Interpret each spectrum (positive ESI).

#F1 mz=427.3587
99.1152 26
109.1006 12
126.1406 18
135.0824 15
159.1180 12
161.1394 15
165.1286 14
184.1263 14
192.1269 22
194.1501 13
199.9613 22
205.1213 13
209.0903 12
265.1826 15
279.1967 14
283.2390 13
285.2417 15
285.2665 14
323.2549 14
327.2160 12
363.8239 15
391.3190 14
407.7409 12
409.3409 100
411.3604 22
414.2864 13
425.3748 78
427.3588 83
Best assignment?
The ion is C29H47O2+. Some main peaks are unassigned, so the spectrum may be mixed. Retention time: 10.5 min.

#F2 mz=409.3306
85.1012 40 C6H13+
99.1163 27 C7H15+
113.1332 18 C8H17+
127.1487 16 C9H19+
141.1627 17 C10H21+
151.0739 35 C9H11O2+
155.1794 9 C11H23+
163.0750 15 C10H11O2+
165.0905 48 C10H13O2+
177.0902 29 C11H13O2+
179.1042 19
191.1049 18 C12H15O2+
195.1000 11 C11H15O3+
205.1225 12 C13H17O2+
219.1356 11 C14H19O2+ (C11H26O2 lost)
233.1537 13
237.1441 14
247.1665 11
251.1641 25 C15H23O3+ (C10H22O lost)
265.1809 27
279.1929 23 C17H27O3+ (C8H18O lost)
293.2103 27 C18H29O3+ (C7H16O lost)
307.2264 22 C19H31O3+ (C6H14O lost)
321.2441 11
335.2568 11 C21H35O3+ (C4H10O lost)
373.3091 16 C25H41O2+ (2 H2O lost)
391.3194 20 C25H43O3+ (H2O lost)
409.3298 100 C25H45O4+ precursor
Annotation?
Best ion formula, uncertain: C25H45O4+. This scan alone may not settle the call. Confidence 0.79. Retention time: 10.5 min.

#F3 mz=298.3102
81.0712 2
84.0821 3
85.1052 2
95.0864 2
102.0934 2
115.9655 2
116.1091 2
128.1100 3
143.0697 2
166.9825 2
173.1562 2
180.9185 2
227.2346 3
228.2299 2
233.0527 2
233.8884 2
234.1100 2
238.2340 3
241.0487 4
250.1266 2
252.0908 3
256.2635 77 C16H34NO+ (C3H6 lost)
257.1992 3
257.2643 13
258.2739 6
289.1295 2
296.2470 2
298.3101 100 C19H40NO+ precursor
Which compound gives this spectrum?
Ion C19H40NO+, likely [M+H]+ of C19H39NO; structure open. This scan alone may not settle the call. Confidence 0.73. Retention time: 10.5 min.
Structure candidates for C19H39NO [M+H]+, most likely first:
- Hexadecanoic acid propylamide, CCCCCCCCCCCCCCCC(=O)NCCC, p=16%
- not listed, p=84%

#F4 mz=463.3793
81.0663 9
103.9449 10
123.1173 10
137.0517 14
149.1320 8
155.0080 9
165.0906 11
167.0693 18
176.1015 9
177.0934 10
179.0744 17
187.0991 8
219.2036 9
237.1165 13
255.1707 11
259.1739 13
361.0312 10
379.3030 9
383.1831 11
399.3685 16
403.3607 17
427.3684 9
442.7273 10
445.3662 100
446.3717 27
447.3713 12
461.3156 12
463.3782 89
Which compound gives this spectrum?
Best ion formula, uncertain: C29H51O4+. Retention time: 10.5 min.

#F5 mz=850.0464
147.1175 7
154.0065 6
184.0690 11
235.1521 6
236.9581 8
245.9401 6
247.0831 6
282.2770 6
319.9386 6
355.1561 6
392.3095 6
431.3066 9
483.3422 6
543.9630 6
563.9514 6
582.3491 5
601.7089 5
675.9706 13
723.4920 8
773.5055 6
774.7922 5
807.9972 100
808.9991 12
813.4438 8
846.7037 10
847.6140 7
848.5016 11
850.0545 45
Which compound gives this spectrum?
Mass differences fit C3H6 to 807.9972. By mass alone: 147.1175 C11H15+. Retention time: 10.6 min.

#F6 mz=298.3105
81.0716 2
83.0881 1
127.1292 1
139.1153 2
143.1274 1
172.1815 2
182.0148 1
195.1151 2
197.0112 2
215.8897 2
220.8786 2
228.1924 1
233.9027 4
235.8688 2
250.8710 2
251.9114 2
252.1200 2
256.1687 2
256.2626 88 C16H34NO+ (C3H6 lost)
256.8009 1
256.9180 2
257.2675 19
258.2670 4
283.2166 1
285.0095 2
287.1854 2
295.7567 2
298.3103 100 C19H40NO+ precursor
Identity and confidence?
Ion C19H40NO+, likely [M+H]+ of C19H39NO; structure open. This scan alone may not settle the call. Confidence 0.92. Retention time: 10.6 min.
Structure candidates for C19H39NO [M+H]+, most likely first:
- Palmitoylisopropylamide, CCCCCCCCCCCCCCCC(=O)NC(C)C, p=30%
- Hexadecanoic acid propylamide, CCCCCCCCCCCCCCCC(=O)NCCC, p=3%
- not listed, p=67%

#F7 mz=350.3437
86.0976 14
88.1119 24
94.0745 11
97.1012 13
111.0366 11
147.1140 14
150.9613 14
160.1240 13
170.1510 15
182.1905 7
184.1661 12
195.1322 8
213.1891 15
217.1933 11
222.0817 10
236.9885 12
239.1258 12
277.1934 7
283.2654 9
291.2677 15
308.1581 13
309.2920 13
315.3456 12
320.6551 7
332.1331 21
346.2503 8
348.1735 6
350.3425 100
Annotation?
Mass differences fit C3H9N to 291.2677. By mass alone: 97.1012 C7H13+, 88.1119 C5H14N+. Retention time: 10.6 min.

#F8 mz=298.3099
102.0940 2
109.0992 2
111.1159 3
119.0860 2
162.0154 2
168.1108 2
170.1340 2
171.0114 2
185.8559 2
186.0027 3
186.8767 2
213.0932 3
214.2163 2
215.8941 2
216.1105 3
233.8991 3
234.1150 3
238.2635 2
239.2387 5
249.1405 3
256.2205 2
256.2607 72 C16H34NO+ (C3H6 lost)
256.9091 2
257.2630 20
264.1269 2
280.3074 3
296.2984 5
298.3097 100 C19H40NO+ precursor
Which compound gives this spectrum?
Ion C19H40NO+, likely [M+H]+ of C19H39NO; structure open. This scan alone may not settle the call. Confidence 0.74. Retention time: 10.6 min.
Structure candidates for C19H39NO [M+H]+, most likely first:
- Hexadecanoic acid propylamide, CCCCCCCCCCCCCCCC(=O)NCCC, p=17%
- not listed, p=83%

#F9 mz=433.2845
115.0508 5 C4H7N2O2+
135.1021 4
150.0669 6 C9H10O2+•
150.8778 4
151.0743 44 C9H11O2+
177.0862 6
188.0929 5 C11H12N2O+•
191.1068 17 C12H15O2+
200.1024 5
201.1144 4
202.1208 7 C13H16NO+
216.1380 27 C14H18NO+
231.1481 8 C14H19N2O+
242.0774 4
333.1685 6 C22H23NO2+•
347.1750 4 C22H23N2O2+ (C6H14 lost)
362.1970 4
372.0082 4
375.2010 11
376.2037 4
377.2140 8
415.3547 5
416.2806 6 C28H36N2O+•
416.3726 4
417.2542 15 C27H33N2O2+ (CH4 lost)
418.2664 10
431.3158 24
433.2844 100 C28H37N2O2+ precursor
Annotation?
Best ion formula, uncertain: C28H37N2O2+. This scan alone may not settle the call. Confidence 0.72. Retention time: 10.6 min.
Structure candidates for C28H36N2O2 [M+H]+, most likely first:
- CCOc1ccc2c(c1)C(C)=CC(C)(C)N2c1cc(OCC)cc2c1NC(C)(C)C=C2C, p=30%
- not listed, p=70%

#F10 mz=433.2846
123.0441 6 C7H7O2+
151.0736 7 C9H11O2+
173.0846 2
187.1030 3
188.1052 9 C12H14NO+
191.1087 1
202.1217 2 C13H16NO+
203.1173 5 C12H15N2O+
216.1370 12 C14H18NO+
231.1471 8 C14H19N2O+
232.1516 2
333.1637 2
347.1778 1
361.1932 2
361.3043 3
373.2013 2 C25H27NO2+•
375.2072 12 C24H27N2O2+ (C4H10 lost)
376.2086 3
377.2209 7 C24H29N2O2+ (C4H8 lost)
378.2277 2 C24H30N2O2+•
389.2279 3
389.3032 14
390.3083 2
391.2447 2
417.2571 10
418.2597 6 C27H34N2O2+•
431.3119 2
433.2841 100 C28H37N2O2+ precursor
What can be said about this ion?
Ion C28H37N2O2+, likely [M+H]+ of C28H36N2O2; structure open. Confidence 0.90. Retention time: 10.6 min.
Structure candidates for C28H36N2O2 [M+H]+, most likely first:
- CCOc1ccc2c(c1)C(C)=CC(C)(C)N2c1cc(OCC)cc2c1NC(C)(C)C=C2C, p=44%
- not listed, p=56%

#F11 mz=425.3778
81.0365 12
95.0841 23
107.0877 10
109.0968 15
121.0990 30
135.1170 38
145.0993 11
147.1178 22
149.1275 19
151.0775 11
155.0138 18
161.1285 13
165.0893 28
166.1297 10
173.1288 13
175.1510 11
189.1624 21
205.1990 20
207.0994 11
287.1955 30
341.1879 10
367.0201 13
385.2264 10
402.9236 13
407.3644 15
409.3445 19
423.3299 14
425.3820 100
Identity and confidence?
Mass differences fit H2O to 407.3644. By mass alone: 149.1275 C6H17N2O2+, 135.1170 C10H15+. Retention time: 10.7 min.

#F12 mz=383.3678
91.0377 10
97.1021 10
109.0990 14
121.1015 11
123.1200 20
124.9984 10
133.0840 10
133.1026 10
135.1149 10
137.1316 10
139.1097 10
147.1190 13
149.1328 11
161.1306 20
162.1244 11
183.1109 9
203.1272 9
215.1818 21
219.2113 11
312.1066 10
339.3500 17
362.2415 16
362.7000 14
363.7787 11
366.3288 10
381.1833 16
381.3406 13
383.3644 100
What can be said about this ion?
Best ion formula, uncertain: C28H47+. This scan alone may not settle the call. Retention time: 10.7 min.

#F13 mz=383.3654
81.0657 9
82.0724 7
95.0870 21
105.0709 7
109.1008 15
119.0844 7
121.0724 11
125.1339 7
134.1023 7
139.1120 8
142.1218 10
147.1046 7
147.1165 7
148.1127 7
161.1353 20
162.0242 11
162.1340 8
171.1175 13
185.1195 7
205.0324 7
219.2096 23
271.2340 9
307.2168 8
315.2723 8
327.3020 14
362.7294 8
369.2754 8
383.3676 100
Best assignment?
Best ion formula, uncertain: C28H47+. This scan alone may not settle the call. Retention time: 10.7 min.

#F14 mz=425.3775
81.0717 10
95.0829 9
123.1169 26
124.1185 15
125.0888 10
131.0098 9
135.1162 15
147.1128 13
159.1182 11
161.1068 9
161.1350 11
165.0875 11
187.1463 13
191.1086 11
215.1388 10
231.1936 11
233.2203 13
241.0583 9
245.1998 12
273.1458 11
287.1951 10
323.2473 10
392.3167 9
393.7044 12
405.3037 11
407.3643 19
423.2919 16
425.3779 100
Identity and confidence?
Best ion formula, uncertain: C30H49O+. Retention time: 10.7 min.

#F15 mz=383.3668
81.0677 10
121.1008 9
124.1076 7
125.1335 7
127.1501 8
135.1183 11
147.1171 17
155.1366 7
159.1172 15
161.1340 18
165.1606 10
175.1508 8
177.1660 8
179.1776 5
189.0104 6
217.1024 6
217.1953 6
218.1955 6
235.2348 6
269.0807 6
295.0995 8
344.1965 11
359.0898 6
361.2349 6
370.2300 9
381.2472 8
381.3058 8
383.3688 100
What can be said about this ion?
Best ion formula, uncertain: C28H47+. This scan alone may not settle the call. Retention time: 10.7 min.

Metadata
Source: Mus musculus
Acquired on: maXis
Material: feces
Study: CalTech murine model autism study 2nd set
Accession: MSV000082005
